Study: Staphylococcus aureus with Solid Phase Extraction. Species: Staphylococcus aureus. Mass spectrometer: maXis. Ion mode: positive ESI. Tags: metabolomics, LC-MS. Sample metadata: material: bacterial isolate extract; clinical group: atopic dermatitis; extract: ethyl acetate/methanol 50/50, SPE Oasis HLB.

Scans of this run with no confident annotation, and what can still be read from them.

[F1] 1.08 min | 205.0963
[144.079,5] [C10H10N+] [146.062,7] [159.097,17] [188.071,100] [C11H10NO2+] [189.084,4] [205.100,39]
Assignment: [M+H]+ of C11H12N2O2, probably Tryptophan, NC(Cc1c[nH]c2ccccc12)C(=O)O. Likely class: Indoles and derivatives.
Possible structures for C11H12N2O2 [M+H]+ (probability): Tryptophan, NC(Cc1c[nH]c2ccccc12)C(=O)O 75% | something else 25%

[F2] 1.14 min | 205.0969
[117.056,9] [132.084,8] [142.067,8] [159.084,7] [170.087,12] [186.956,12] [187.063,8] [188.070,100] [C11H10NO2+] [189.040,8] [189.070,10]
Assignment: Likely formula C11H12N2O2 ([M+H]+, ion C11H13N2O2+).
Possible structures for C11H12N2O2 [M+H]+ (probability): Tryptophan, NC(Cc1c[nH]c2ccccc12)C(=O)O 23% | something else 77%

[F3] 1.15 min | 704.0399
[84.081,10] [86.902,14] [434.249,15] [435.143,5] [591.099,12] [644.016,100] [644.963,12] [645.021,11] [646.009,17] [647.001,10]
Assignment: Mass differences fit C3H9N to 644.963, C2H4O2 to 644.016. By mass alone: 84.081 C5H10N+. No confident formula. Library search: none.

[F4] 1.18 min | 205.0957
[77.978,5] [144.090,7] [146.062,17] [147.065,8] [170.064,6] [188.070,100] [C11H10NO2+] [189.078,15] [205.098,33] [C11H13N2O2+ (precursor)]
Assignment: [M+H]+ of C11H12N2O2, probably Tryptophan, NC(Cc1c[nH]c2ccccc12)C(=O)O. Likely class: Indoles and derivatives.
Possible structures for C11H12N2O2 [M+H]+ (probability): Tryptophan, NC(Cc1c[nH]c2ccccc12)C(=O)O 82% | something else 18%

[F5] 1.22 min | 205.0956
[118.071,4] [130.062,4] [144.084,10] [146.056,21] [160.078,6] [170.055,5] [171.063,5] [188.068,100] [C11H10NO2+] [189.071,10] [205.100,30]
Assignment: [M+H]+ of C11H12N2O2, probably Tryptophan, NC(Cc1c[nH]c2ccccc12)C(=O)O. Likely class: Indoles and derivatives. This scan alone may not settle the call.
Possible structures for C11H12N2O2 [M+H]+ (probability): Tryptophan, NC(Cc1c[nH]c2ccccc12)C(=O)O 72% | something else 28%

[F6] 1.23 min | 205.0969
[137.131,3] [146.059,8] [C9H8NO+] [170.058,3] [188.072,100] [C11H10NO2+] [189.071,11] [205.095,27] [C11H13N2O2+ (precursor)]
Assignment: [M+H]+ of C11H12N2O2, probably Tryptophan, NC(Cc1c[nH]c2ccccc12)C(=O)O. Likely class: Indoles and derivatives.
Possible structures for C11H12N2O2 [M+H]+ (probability): Tryptophan, NC(Cc1c[nH]c2ccccc12)C(=O)O 78% | something else 22%

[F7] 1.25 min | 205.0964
[146.057,16] [147.062,3] [159.091,5] [C10H11N2+ tryptophan immonium] [181.949,4] [188.070,100] [C11H10NO2+] [189.074,7] [205.099,21]
Assignment: [M+H]+ of C11H12N2O2, probably Tryptophan, NC(Cc1c[nH]c2ccccc12)C(=O)O. Likely class: Indoles and derivatives.
Possible structures for C11H12N2O2 [M+H]+ (probability): Tryptophan, NC(Cc1c[nH]c2ccccc12)C(=O)O 82% | something else 18%

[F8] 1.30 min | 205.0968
[118.068,3] [146.003,4] [146.063,13] [170.057,4] [170.068,6] [188.018,3] [188.070,100] [C11H10NO2+] [189.047,3] [189.075,10] [205.097,28] [C11H13N2O2+ (precursor)]
Assignment: [M+H]+ of C11H12N2O2, probably Tryptophan, NC(Cc1c[nH]c2ccccc12)C(=O)O. Likely class: Indoles and derivatives. This scan alone may not settle the call.
Possible structures for C11H12N2O2 [M+H]+ (probability): Tryptophan, NC(Cc1c[nH]c2ccccc12)C(=O)O 72% | something else 28%

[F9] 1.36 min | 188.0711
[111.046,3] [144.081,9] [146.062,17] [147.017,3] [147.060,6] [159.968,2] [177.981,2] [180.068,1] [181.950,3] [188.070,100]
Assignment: Ion formula C11H10NO2+; adduct and structure open.

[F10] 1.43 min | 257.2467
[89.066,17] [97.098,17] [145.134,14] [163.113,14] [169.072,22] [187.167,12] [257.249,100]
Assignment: Tentative composition C16H33O2+. This scan alone may not settle the call.

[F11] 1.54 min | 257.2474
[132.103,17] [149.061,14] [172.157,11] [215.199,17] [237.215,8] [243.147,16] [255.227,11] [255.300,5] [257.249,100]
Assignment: Tentative composition C16H33O2+. This scan alone may not settle the call.

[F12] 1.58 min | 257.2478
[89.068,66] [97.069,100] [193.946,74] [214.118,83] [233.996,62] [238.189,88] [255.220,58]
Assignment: Tentative composition C16H33O2+. This scan alone may not settle the call.

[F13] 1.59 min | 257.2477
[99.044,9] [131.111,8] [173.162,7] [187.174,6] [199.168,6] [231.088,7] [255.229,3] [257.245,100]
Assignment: Tentative composition C16H33O2+. This scan alone may not settle the call.

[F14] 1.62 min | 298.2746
[144.050,9] [159.135,12] [163.142,10] [239.232,36] [257.247,100] [C16H33O2+] [257.310,9] [258.257,9] [275.257,9] [276.255,16] [296.201,11]
Assignment: Tentative composition C18H36NO2+.

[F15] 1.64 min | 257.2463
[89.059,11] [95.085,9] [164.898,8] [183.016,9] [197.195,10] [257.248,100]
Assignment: Likely formula C16H32O2 ([M+H]+, ion C16H33O2+).

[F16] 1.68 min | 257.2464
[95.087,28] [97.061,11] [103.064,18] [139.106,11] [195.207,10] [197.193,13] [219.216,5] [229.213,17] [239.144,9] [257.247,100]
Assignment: Tentative composition C16H33O2+. This scan alone may not settle the call.

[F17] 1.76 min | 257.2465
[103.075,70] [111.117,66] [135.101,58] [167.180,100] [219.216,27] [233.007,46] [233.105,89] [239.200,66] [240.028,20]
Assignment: By mass alone: 167.180 C12H23+, 111.117 C8H15+. No confident formula. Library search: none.

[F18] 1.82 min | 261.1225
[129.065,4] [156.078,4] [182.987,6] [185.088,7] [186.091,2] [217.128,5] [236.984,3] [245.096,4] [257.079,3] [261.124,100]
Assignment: Ion formula C14H17N2O3+; adduct and structure open. This scan alone may not settle the call.

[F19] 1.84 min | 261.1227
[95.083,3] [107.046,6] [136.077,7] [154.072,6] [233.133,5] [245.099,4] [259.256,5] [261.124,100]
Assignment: Ion formula C14H17N2O3+; adduct and structure open.

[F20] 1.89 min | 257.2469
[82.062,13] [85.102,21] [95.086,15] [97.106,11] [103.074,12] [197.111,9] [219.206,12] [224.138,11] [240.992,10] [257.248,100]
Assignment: Likely formula C16H32O2 ([M+H]+, ion C16H33O2+).

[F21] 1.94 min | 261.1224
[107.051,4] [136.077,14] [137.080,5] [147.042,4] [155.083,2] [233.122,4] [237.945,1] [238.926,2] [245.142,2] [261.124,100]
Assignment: Ion formula C14H17N2O3+; adduct and structure open. This scan alone may not settle the call.

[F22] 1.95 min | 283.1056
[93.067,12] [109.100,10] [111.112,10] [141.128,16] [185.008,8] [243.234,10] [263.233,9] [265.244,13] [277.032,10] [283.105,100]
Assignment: Ion formula C14H16N2NaO3+; adduct and structure open. Another ion of the same compound would help confirm this.

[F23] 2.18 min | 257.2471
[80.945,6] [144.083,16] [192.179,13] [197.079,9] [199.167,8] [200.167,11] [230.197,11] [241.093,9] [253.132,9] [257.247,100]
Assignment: Tentative composition C16H33O2+.

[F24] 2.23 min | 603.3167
[169.134,23] [C9H17N2O+] [197.125,13] [C5H17N4O4+] [244.133,100] [C15H18NO2+] [245.132,35] [261.093,7] [341.808,8] [360.191,7] [407.197,13] [C24H27N2O4+] [454.250,7] [C22H36N3O7+] [603.317,63] [C29H43N6O8+ (precursor)]
Assignment: [M+H]+ of C29H42N6O8; a weak lead is CC(C)C(N)C(=O)N1CCCC1C(=O)NC(Cc1ccc(O)cc1)C(=O)N1CCCC1C(=O)NC(CCC(N)=O)C(=O)O or something close to it. Likely class: Polypeptides. This scan alone may not settle the call.
Possible structures for C29H42N6O8 [M+H]+ (probability): CC(C)C(N)C(=O)N1CCCC1C(=O)NC(Cc1ccc(O)cc1)C(=O)N1CCCC1C(=O)NC(CCC(N)=O)C(=O)O 60% | something else 40%

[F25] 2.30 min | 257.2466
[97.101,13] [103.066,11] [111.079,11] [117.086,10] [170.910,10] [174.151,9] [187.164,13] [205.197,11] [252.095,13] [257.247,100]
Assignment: Tentative composition C16H33O2+. This scan alone may not settle the call.

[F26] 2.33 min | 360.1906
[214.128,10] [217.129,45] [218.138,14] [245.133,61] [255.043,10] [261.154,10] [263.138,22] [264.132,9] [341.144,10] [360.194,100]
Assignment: Tentative composition C19H26N3O4+.

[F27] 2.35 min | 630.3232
[226.125,12] [240.132,22] [241.138,11] [244.128,100] [245.132,15] [258.155,13] [C10H20N5O3+] [369.187,11] [387.199,13] [391.198,19] [630.319,85] [C30H44N7O8+ (precursor)]
Assignment: Likely formula C30H43N7O8 ([M+H]+, ion C30H44N7O8+). This scan alone may not settle the call.
Possible structures for C30H43N7O8 [M+H]+ (probability): NCCCCC(NC(=O)C1CCC(=O)N1)C(=O)NC(Cc1ccccc1)C(=O)N1CCCC1C(=O)NC(CCC(N)=O)C(=O)O (in silico) 15% | something else 85%

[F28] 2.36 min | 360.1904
[96.081,9] [C6H10N+] [120.083,11] [198.129,10] [C14H16N+] [217.134,33] [C13H17N2O+] [245.126,50] [C14H17N2O2+] [246.138,12] [263.140,78] [264.137,11] [C18H18NO+] [339.220,9] [360.188,100] [C19H26N3O4+ (precursor)]
Assignment: [M+H]+ of C19H25N3O4; a weak lead is Pro-Phe-Pro, O=C(NC(Cc1ccccc1)C(=O)N1CCCC1C(=O)O)C1CCCN1 or something close to it. Likely class: Polypeptides. This scan alone may not settle the call.
Possible structures for C19H25N3O4 [M+H]+ (probability): Pro-Phe-Pro, O=C(NC(Cc1ccccc1)C(=O)N1CCCC1C(=O)O)C1CCCN1 65% | Phe-Pro-Pro, NC(Cc1ccccc1)C(=O)N1CCCC1C(=O)N1CCCC1C(=O)O 7% | something else 28%

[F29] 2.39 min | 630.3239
[201.114,19] [244.134,88] [305.164,15] [C20H21N2O+] [360.228,15] [391.954,16] [392.193,15] [484.264,15] [C24H34N7O4+] [627.369,38] [628.361,15] [630.329,100] [C30H44N7O8+ (precursor)]
Assignment: Likely formula C30H43N7O8 ([M+H]+, ion C30H44N7O8+). Likely class: Polypeptides. This scan alone may not settle the call.
Possible structures for C30H43N7O8 [M+H]+ (probability): NCCCCC(NC(=O)C1CCC(=O)N1)C(=O)NC(Cc1ccccc1)C(=O)N1CCCC1C(=O)NC(CCC(N)=O)C(=O)O (in silico) 20% | something else 80%

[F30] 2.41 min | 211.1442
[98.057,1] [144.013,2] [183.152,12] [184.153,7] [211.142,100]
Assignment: Tentative composition C11H19N2O2+.

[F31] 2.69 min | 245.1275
[148.084,12] [154.074,10] [155.061,14] [C10H7N2+] [185.114,9] [217.110,6] [226.226,9] [245.126,100] [C14H17N2O2+ (precursor)]
Assignment: Tentative composition C14H17N2O2+.
Possible structures for C14H16N2O2 [M+H]+ (probability): cyclo(L-Phe-D-Pro), O=C1NC(Cc2ccccc2)C(=O)N2CCCC12 18% | something else 82%

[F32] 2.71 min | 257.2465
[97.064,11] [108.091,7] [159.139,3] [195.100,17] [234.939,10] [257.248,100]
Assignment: Tentative composition C16H33O2+.

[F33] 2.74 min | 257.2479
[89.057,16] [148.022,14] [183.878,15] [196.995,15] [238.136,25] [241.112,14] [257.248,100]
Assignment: Tentative composition C16H33O2+. This scan alone may not settle the call.

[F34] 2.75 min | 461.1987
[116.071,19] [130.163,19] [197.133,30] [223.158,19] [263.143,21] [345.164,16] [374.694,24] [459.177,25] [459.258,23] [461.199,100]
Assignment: By mass alone: 116.071 C5H10NO2+. No confident formula. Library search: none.
